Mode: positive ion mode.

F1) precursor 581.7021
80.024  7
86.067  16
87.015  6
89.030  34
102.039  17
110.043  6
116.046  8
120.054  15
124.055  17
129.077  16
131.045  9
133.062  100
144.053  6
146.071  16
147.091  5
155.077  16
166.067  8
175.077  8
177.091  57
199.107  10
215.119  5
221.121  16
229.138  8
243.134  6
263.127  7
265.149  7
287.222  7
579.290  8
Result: Low-mass fragments fit 147.091 C9H11N2+, 146.071 C8H8N3+, 80.024 C3H2N3+. RT 3.6 min.

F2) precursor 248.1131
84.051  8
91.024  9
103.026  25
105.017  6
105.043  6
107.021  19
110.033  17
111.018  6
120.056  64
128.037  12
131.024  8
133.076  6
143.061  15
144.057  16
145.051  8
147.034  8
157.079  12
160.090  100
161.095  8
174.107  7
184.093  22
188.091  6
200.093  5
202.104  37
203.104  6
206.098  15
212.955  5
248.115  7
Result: Low-mass fragments fit 143.061 C9H7N2+, 133.076 C8H9N2+. RT 3.6 min.

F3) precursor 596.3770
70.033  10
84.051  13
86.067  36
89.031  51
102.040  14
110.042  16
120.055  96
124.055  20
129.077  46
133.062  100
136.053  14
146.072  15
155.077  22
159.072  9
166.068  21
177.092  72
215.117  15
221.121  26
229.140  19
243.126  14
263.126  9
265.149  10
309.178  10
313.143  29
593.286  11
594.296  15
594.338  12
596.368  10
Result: Low-mass fragments fit 120.055 C6H6N3+. RT 3.6 min.

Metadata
Instrument: impact HD
Run details: run type: medium control; method: C18 reversed phase, positive ESI, Q-TOF (impact HD); medium: ISP2 agar; extract: 50% methanol in water
Data set: Amycolatopsis sp AA4 - small dataset
